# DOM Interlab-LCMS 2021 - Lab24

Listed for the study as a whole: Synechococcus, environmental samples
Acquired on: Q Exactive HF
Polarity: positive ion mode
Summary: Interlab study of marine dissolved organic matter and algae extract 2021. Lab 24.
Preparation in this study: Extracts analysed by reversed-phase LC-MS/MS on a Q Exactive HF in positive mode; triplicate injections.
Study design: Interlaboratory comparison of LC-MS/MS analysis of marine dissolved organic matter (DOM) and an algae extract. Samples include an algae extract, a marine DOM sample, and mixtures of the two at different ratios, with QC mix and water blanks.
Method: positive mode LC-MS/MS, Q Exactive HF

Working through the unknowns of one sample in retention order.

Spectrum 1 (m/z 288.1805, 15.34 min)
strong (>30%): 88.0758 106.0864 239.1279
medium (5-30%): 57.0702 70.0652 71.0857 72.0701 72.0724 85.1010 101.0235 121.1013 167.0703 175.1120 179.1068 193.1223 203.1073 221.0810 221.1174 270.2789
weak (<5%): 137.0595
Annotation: Best ion formula, uncertain: C14H26NO5+. This ion alone may not settle the call.
Peak formulas, by exact mass: m/z 57.0702 C4H9+; m/z 71.0857 C5H11+; m/z 85.1010 C6H13+; m/z 101.0235 C4H5O3+; m/z 121.1013 C9H13+; m/z 175.1120 C12H15O+; m/z 179.1068 C11H15O2+; m/z 193.1223 C12H17O2+ (C2H9NO3 lost); m/z 203.1073 C13H15O2+ (CH11NO3 lost); m/z 221.1174 C13H17O3+ (CH9NO2 lost); m/z 239.1279 C13H19O4+ (CH7NO lost)

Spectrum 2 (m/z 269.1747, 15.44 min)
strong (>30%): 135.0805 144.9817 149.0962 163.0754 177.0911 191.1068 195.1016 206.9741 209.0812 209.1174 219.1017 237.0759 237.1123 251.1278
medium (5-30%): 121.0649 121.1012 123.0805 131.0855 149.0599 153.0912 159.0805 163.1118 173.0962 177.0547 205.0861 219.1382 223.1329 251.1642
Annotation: C15H25O4+; most likely C15H24O4 as [M+H]+. No structure assigned.
Peak formulas, by exact mass: m/z 121.0649 C8H9O+; m/z 121.1012 C9H13+; m/z 123.0805 C8H11O+; m/z 131.0855 C10H11+; m/z 135.0805 C9H11O+; m/z 149.0962 C10H13O+; m/z 153.0912 C9H13O2+; m/z 163.1118 C11H15O+; m/z 173.0962 C12H13O+ (C3H12O3 lost); m/z 191.1068 C12H15O2+ (C3H10O2 lost); m/z 195.1016 C11H15O3+ (C4H10O lost); m/z 209.1174 C12H17O3+ (C3H8O lost); m/z 219.1382 C14H19O2+ (CH6O2 lost); m/z 223.1329 C13H19O3+ (C2H6O lost); m/z 251.1642 C15H23O3+ (H2O lost)

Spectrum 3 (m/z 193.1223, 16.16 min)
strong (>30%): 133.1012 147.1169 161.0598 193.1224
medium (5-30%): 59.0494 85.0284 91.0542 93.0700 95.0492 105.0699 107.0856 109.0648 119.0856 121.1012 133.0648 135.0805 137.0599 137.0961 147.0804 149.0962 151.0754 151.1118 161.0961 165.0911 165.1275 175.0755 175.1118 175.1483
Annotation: Ion formula C12H17O2+; adduct and structure open.
Peak formulas, by exact mass: m/z 59.0494 C3H7O+; m/z 85.0284 C4H5O2+; m/z 91.0542 C7H7+; m/z 93.0700 C7H9+; m/z 95.0492 C6H7O+ (C6H10O lost); m/z 105.0699 C8H9+ (C4H8O2 lost); m/z 107.0856 C8H11+ (C4H6O2 lost); m/z 109.0648 C7H9O+ (C5H8O lost); m/z 119.0856 C9H11+ (C3H6O2 lost); m/z 121.1012 C9H13+ (C3H4O2 lost); m/z 133.0648 C9H9O+ (C3H8O lost); m/z 133.1012 C10H13+ (C2H4O2 lost); m/z 135.0805 C9H11O+ (C3H6O lost); m/z 137.0599 C8H9O2+ (C4H8 lost); m/z 137.0961 C9H13O+ (C3H4O lost); m/z 147.0804 C10H11O+ (C2H6O lost); m/z 147.1169 C11H15+ (CH2O2 lost); m/z 149.0962 C10H13O+ (C2H4O lost); m/z 151.0754 C9H11O2+ (C3H6 lost); m/z 151.1118 C10H15O+ (C2H2O lost); m/z 161.0961 C11H13O+ (CH4O lost); m/z 165.0911 C10H13O2+ (C2H4 lost); m/z 165.1275 C11H17O+ (CO lost); m/z 175.1118 C12H15O+ (H2O lost); m/z 193.1224 C12H17O2+ (precursor)

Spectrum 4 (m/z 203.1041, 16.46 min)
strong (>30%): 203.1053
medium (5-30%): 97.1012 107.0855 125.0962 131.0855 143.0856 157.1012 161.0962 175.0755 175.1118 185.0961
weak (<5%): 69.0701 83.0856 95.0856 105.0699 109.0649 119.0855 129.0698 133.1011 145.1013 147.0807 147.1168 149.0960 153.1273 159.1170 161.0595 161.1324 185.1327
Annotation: Likely Dihydroactinidiolide, CC1(C)CCCC2(C)OC(=O)C=C12 (C11H16O2, [M+Na]+). This ion alone may not settle the call.
Peak formulas, by exact mass: m/z 69.0701 C5H9+; m/z 83.0856 C6H11+; m/z 95.0856 C7H11+; m/z 97.1012 C7H13+; m/z 105.0699 C8H9+ (C3H7NaO2 lost); m/z 107.0855 C8H11+ (C3H5NaO2 lost); m/z 109.0649 C7H9O+ (C4H7NaO lost); m/z 119.0855 C9H11+ (C2H5NaO2 lost); m/z 125.0962 C8H13O+ (C3H3NaO lost); m/z 129.0698 C10H9+ (CH7NaO2 lost); m/z 131.0855 C10H11+ (CH5NaO2 lost); m/z 133.1011 C10H13+ (CH3NaO2 lost); m/z 143.0856 C11H11+ (H5NaO2 lost); m/z 145.1013 C11H13+ (H3NaO2 lost); m/z 147.0807 C10H11O+ (CH5NaO lost); m/z 149.0960 C10H13O+ (CH3NaO lost); m/z 161.0962 C11H13O+ (H3NaO lost); m/z 203.1053 C11H16NaO2+ (precursor)

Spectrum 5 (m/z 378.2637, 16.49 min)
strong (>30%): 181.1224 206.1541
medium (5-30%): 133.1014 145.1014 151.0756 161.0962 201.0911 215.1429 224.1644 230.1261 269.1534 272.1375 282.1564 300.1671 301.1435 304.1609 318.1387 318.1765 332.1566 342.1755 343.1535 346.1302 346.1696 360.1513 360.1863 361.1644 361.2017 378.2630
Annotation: Best ion formula, uncertain: C22H36NO4+.
Peak formulas, by exact mass: m/z 133.1014 C10H13+; m/z 145.1014 C11H13+; m/z 151.0756 C9H11O2+; m/z 161.0962 C11H13O+; m/z 181.1224 C11H17O2+; m/z 201.0911 C13H13O2+; m/z 206.1541 C13H20NO+; m/z 215.1429 C15H19O+; m/z 224.1644 C13H22NO2+; m/z 378.2630 C22H36NO4+ (precursor)

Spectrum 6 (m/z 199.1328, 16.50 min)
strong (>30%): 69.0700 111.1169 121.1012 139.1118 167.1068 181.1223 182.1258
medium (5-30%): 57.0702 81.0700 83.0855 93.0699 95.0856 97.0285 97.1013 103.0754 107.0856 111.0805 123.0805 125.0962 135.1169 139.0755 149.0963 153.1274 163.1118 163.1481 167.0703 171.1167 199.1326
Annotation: C11H19O3+; most likely C11H18O3 as [M+H]+. No structure assigned.
Peak formulas, by exact mass: m/z 57.0702 C4H9+; m/z 69.0700 C5H9+; m/z 81.0700 C6H9+; m/z 83.0855 C6H11+; m/z 93.0699 C7H9+; m/z 95.0856 C7H11+; m/z 97.0285 C5H5O2+; m/z 97.1013 C7H13+; m/z 103.0754 C5H11O2+ (C6H8O lost); m/z 107.0856 C8H11+ (C3H8O3 lost); m/z 111.0805 C7H11O+ (C4H8O2 lost); m/z 111.1169 C8H15+ (C3H4O3 lost); m/z 121.1012 C9H13+ (C2H6O3 lost); m/z 123.0805 C8H11O+ (C3H8O2 lost); m/z 125.0962 C8H13O+ (C3H6O2 lost); m/z 135.1169 C10H15+ (CH2O2 + H2O lost); m/z 139.0755 C8H11O2+ (C3H8O lost); m/z 139.1118 C9H15O+ (C2H4O2 lost); m/z 149.0963 C10H13O+ (CH6O2 lost); m/z 153.1274 C10H17O+ (CH2O2 lost); m/z 163.1118 C11H15O+ (2 H2O lost); m/z 167.1068 C10H15O2+ (CH4O lost); m/z 181.1223 C11H17O2+ (H2O lost); m/z 199.1326 C11H19O3+ (precursor)

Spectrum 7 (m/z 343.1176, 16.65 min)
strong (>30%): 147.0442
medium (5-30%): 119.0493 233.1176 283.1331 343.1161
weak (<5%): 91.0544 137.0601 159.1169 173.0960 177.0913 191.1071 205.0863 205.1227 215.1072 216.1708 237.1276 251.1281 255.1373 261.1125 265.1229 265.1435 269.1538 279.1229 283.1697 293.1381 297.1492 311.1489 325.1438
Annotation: C19H19O6+; most likely C19H18O6 as [M+H]+. No structure assigned.
Peak formulas, by exact mass: m/z 119.0493 C8H7O+; m/z 137.0601 C8H9O2+; m/z 147.0442 C9H7O2+; m/z 173.0960 C12H13O+; m/z 237.1276 C17H17O+; m/z 255.1373 C17H19O2+ (C2O4 lost); m/z 343.1161 C19H19O6+ (precursor)

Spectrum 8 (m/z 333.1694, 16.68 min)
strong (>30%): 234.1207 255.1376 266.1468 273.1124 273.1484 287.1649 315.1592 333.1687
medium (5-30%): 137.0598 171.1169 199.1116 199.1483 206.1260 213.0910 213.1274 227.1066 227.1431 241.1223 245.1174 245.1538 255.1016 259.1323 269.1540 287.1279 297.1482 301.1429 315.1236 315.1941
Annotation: Ion formula C19H25O5+; adduct and structure open.
Peak formulas, by exact mass: m/z 137.0598 C8H9O2+; m/z 171.1169 C13H15+; m/z 199.1116 C14H15O+; m/z 199.1483 C15H19+; m/z 213.0910 C14H13O2+; m/z 213.1274 C15H17O+; m/z 227.1066 C15H15O2+; m/z 227.1431 C16H19O+; m/z 241.1223 C16H17O2+ (C3H8O3 lost); m/z 245.1174 C15H17O3+ (C4H8O2 lost); m/z 245.1538 C16H21O2+ (C3H4O3 lost); m/z 255.1016 C16H15O3+ (C3H10O2 lost); m/z 255.1376 C17H19O2+ (C2H6O3 lost); m/z 259.1323 C16H19O3+ (C3H6O2 lost); m/z 269.1540 C18H21O2+ (CH2O2 + H2O lost); m/z 273.1124 C16H17O4+ (C3H8O lost); m/z 273.1484 C17H21O3+ (C2H4O2 lost); m/z 287.1279 C17H19O4+ (C2H6O lost); m/z 287.1649 C18H23O3+ (CH2O2 lost); m/z 297.1482 C19H21O3+ (2 H2O lost); m/z 301.1429 C18H21O4+ (CH4O lost); m/z 315.1592 C19H23O4+ (H2O lost); m/z 333.1687 C19H25O5+ (precursor)

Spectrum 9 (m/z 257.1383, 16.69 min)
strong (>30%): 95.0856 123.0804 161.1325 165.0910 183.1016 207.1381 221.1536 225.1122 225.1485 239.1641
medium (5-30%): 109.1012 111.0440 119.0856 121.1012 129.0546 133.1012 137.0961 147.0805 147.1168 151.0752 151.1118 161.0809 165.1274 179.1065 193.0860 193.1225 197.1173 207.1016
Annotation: Best ion formula, uncertain: C13H21O5+.
Peak formulas, by exact mass: m/z 95.0856 C7H11+; m/z 109.1012 C8H13+; m/z 111.0440 C6H7O2+; m/z 119.0856 C9H11+; m/z 121.1012 C9H13+; m/z 123.0804 C8H11O+; m/z 129.0546 C6H9O3+; m/z 133.1012 C10H13+; m/z 137.0961 C9H13O+; m/z 147.0805 C10H11O+; m/z 147.1168 C11H15+; m/z 151.0752 C9H11O2+; m/z 151.1118 C10H15O+; m/z 161.0809 C7H13O4+ (C6H8O lost); m/z 161.1325 C12H17+ (CH4O5 lost); m/z 165.0910 C10H13O2+ (C3H8O3 lost); m/z 165.1274 C11H17O+ (C2H4O4 lost); m/z 179.1065 C11H15O2+ (C2H6O3 lost); m/z 183.1016 C10H15O3+ (C3H6O2 lost); m/z 193.0860 C11H13O3+ (C2H8O2 lost); m/z 193.1225 C12H17O2+ (CH2O2 + H2O lost); m/z 197.1173 C11H17O3+ (C2H4O2 lost); m/z 207.1016 C12H15O3+ (CH6O2 lost); m/z 225.1122 C12H17O4+ (CH4O lost)

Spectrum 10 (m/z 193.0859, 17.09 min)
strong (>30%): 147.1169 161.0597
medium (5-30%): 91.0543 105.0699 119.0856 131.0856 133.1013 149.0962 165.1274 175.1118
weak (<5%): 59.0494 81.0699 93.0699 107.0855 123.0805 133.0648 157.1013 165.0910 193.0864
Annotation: Ion formula C11H13O3+; adduct and structure open. May be an in-source fragment. Some main peaks are unassigned, so the spectrum may be mixed.

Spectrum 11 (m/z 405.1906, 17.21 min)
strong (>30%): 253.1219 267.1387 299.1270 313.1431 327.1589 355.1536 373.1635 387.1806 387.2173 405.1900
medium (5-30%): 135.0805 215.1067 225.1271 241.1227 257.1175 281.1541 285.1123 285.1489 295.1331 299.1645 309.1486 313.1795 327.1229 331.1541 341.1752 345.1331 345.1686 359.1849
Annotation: C22H29O7+; most likely C22H28O7 as [M+H]+. No structure assigned.
Peak formulas, by exact mass: m/z 135.0805 C9H11O+; m/z 215.1067 C14H15O2+; m/z 225.1271 C16H17O+; m/z 241.1227 C16H17O2+; m/z 253.1219 C17H17O2+; m/z 257.1175 C16H17O3+; m/z 267.1387 C18H19O2+; m/z 281.1541 C19H21O2+; m/z 285.1123 C17H17O4+; m/z 285.1489 C18H21O3+; m/z 295.1331 C19H19O3+; m/z 299.1270 C18H19O4+; m/z 299.1645 C19H23O3+; m/z 309.1486 C20H21O3+ (C2H8O4 lost); m/z 313.1431 C19H21O4+ (C3H8O3 lost); m/z 313.1795 C20H25O3+ (C2H4O4 lost); m/z 327.1229 C19H19O5+ (C3H10O2 lost); m/z 327.1589 C20H23O4+ (C2H6O3 lost); m/z 331.1541 C19H23O5+ (C3H6O2 lost); m/z 341.1752 C21H25O4+ (CH2O2 + H2O lost); m/z 345.1331 C19H21O6+ (C3H8O lost); m/z 355.1536 C21H23O5+ (CH6O2 lost); m/z 359.1849 C21H27O5+ (CH2O2 lost); m/z 387.1806 C22H27O6+ (H2O lost); m/z 405.1900 C22H29O7+ (precursor)

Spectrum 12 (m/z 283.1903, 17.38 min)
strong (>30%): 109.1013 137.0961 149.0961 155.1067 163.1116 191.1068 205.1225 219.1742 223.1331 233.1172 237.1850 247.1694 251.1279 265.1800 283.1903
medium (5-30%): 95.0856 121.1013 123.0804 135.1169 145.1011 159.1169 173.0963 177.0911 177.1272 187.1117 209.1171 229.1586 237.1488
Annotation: C16H27O4+; most likely C16H26O4 as [M+H]+. No structure assigned.
Peak formulas, by exact mass: m/z 95.0856 C7H11+; m/z 109.1013 C8H13+; m/z 121.1013 C9H13+; m/z 123.0804 C8H11O+; m/z 135.1169 C10H15+; m/z 137.0961 C9H13O+; m/z 145.1011 C11H13+; m/z 149.0961 C10H13O+; m/z 155.1067 C9H15O2+; m/z 163.1116 C11H15O+; m/z 177.1272 C12H17O+; m/z 187.1117 C13H15O+ (C3H12O3 lost); m/z 205.1225 C13H17O2+ (C3H10O2 lost); m/z 209.1171 C12H17O3+ (C4H10O lost); m/z 219.1742 C15H23O+ (CH2O2 + H2O lost); m/z 223.1331 C13H19O3+ (C3H8O lost); m/z 229.1586 C16H21O+ (3 H2O lost); m/z 237.1488 C14H21O3+ (C2H6O lost); m/z 237.1850 C15H25O2+ (CH2O2 lost); m/z 247.1694 C16H23O2+ (2 H2O lost); m/z 265.1800 C16H25O3+ (H2O lost); m/z 283.1903 C16H27O4+ (precursor)

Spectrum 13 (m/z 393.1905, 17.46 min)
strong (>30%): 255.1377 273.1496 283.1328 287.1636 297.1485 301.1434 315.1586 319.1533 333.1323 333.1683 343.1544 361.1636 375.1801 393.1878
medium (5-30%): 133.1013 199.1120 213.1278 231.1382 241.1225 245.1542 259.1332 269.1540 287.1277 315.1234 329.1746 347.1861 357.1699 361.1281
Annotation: Losses from the precursor: H2O to 375.1801, CH4O to 361.1636, CH2O2 to 347.1861, C6H10O5 to 231.1382. By mass alone: 133.1013 C10H13+.

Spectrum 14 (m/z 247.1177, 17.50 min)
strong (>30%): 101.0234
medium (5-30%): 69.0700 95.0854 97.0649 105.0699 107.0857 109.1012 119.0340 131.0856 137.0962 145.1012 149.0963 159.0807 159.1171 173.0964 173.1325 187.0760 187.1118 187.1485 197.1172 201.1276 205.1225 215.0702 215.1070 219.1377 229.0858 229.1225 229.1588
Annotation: C11H19O6+; most likely C11H18O6 as [M+H]+. No structure assigned.

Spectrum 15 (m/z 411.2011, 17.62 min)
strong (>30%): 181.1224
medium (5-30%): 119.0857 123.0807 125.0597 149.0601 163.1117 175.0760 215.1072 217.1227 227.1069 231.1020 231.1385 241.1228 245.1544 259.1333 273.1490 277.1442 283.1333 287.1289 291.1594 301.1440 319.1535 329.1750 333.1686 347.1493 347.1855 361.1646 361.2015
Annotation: C21H31O8+; most likely C21H30O8 as [M+H]+. No structure assigned.
Peak formulas, by exact mass: m/z 119.0857 C9H11+; m/z 123.0807 C8H11O+; m/z 125.0597 C7H9O2+; m/z 149.0601 C9H9O2+; m/z 163.1117 C11H15O+; m/z 175.0760 C11H11O2+; m/z 181.1224 C11H17O2+; m/z 215.1072 C14H15O2+; m/z 217.1227 C14H17O2+; m/z 231.1020 C14H15O3+; m/z 231.1385 C15H19O2+; m/z 245.1544 C16H21O2+; m/z 259.1333 C16H19O3+; m/z 273.1490 C17H21O3+; m/z 277.1442 C16H21O4+; m/z 283.1333 C18H19O3+; m/z 291.1594 C17H23O4+; m/z 301.1440 C18H21O4+; m/z 319.1535 C18H23O5+ (C3H8O3 lost); m/z 329.1750 C20H25O4+ (CH6O4 lost); m/z 347.1493 C19H23O6+ (C2H8O2 lost); m/z 347.1855 C20H27O5+ (CH2O2 + H2O lost); m/z 361.1646 C20H25O6+ (CH6O2 lost)

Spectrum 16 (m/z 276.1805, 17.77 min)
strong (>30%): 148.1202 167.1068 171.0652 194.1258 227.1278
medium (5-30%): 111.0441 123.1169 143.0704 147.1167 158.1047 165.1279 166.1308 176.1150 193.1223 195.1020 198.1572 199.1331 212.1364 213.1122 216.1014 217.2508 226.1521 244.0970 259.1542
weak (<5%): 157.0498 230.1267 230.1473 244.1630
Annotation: C13H26NO5+; most likely C13H22O5 as [M+NH4]+. No structure assigned.

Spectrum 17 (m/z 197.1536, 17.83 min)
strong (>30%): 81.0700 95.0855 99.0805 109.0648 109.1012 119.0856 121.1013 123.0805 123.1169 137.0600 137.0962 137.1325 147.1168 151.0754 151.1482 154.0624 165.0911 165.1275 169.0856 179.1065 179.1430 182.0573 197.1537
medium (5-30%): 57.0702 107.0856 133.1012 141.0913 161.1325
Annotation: Ion formula C12H21O2+; adduct and structure open.
Peak formulas, by exact mass: m/z 57.0702 C4H9+; m/z 81.0700 C6H9+; m/z 95.0855 C7H11+; m/z 99.0805 C6H11O+ (C6H10O lost); m/z 107.0856 C8H11+ (C4H10O2 lost); m/z 109.0648 C7H9O+ (C5H12O lost); m/z 109.1012 C8H13+ (C4H8O2 lost); m/z 119.0856 C9H11+ (C3H10O2 lost); m/z 121.1013 C9H13+ (C3H8O2 lost); m/z 123.0805 C8H11O+ (C4H10O lost); m/z 123.1169 C9H15+ (C3H6O2 lost); m/z 133.1012 C10H13+ (C2H8O2 lost); m/z 137.0962 C9H13O+ (C3H8O lost); m/z 137.1325 C10H17+ (C2H4O2 lost); m/z 141.0913 C8H13O2+ (C4H8 lost); m/z 147.1168 C11H15+ (CH6O2 lost); m/z 151.1482 C11H19+ (CH2O2 lost); m/z 161.1325 C12H17+ (2 H2O lost); m/z 165.1275 C11H17O+ (CH4O lost); m/z 179.1430 C12H19O+ (H2O lost); m/z 197.1537 C12H21O2+ (precursor)

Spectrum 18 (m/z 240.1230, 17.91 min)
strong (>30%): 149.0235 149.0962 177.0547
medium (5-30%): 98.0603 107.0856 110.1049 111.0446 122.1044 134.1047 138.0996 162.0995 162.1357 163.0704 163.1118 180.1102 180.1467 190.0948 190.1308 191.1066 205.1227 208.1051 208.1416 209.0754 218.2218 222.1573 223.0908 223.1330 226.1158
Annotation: Best ion formula, uncertain: C12H18NO4+. Some main peaks are unassigned, so the spectrum may be mixed.

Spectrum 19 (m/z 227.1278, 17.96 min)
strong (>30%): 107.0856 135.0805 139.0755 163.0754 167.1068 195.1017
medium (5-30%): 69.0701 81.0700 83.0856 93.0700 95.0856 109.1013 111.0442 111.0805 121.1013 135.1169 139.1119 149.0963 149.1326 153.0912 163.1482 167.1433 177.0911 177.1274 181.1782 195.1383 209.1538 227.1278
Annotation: Ion formula C12H19O4+; adduct and structure open. A better scan would help confirm this.
Peak formulas, by exact mass: m/z 69.0701 C5H9+; m/z 81.0700 C6H9+; m/z 83.0856 C6H11+; m/z 93.0700 C7H9+; m/z 95.0856 C7H11+; m/z 107.0856 C8H11+; m/z 109.1013 C8H13+; m/z 111.0442 C6H7O2+; m/z 111.0805 C7H11O+; m/z 121.1013 C9H13+; m/z 135.0805 C9H11O+ (C3H8O3 lost); m/z 135.1169 C10H15+ (C2H4O4 lost); m/z 139.0755 C8H11O2+ (C4H8O2 lost); m/z 139.1119 C9H15O+ (C3H4O3 lost); m/z 149.0963 C10H13O+ (C2H6O3 lost); m/z 149.1326 C11H17+ (CH2O4 lost); m/z 153.0912 C9H13O2+ (C3H6O2 lost); m/z 163.0754 C10H11O2+ (C2H8O2 lost); m/z 167.1068 C10H15O2+ (C2H4O2 lost); m/z 177.0911 C11H13O2+ (CH6O2 lost); m/z 195.1017 C11H15O3+ (CH4O lost); m/z 227.1278 C12H19O4+ (precursor)
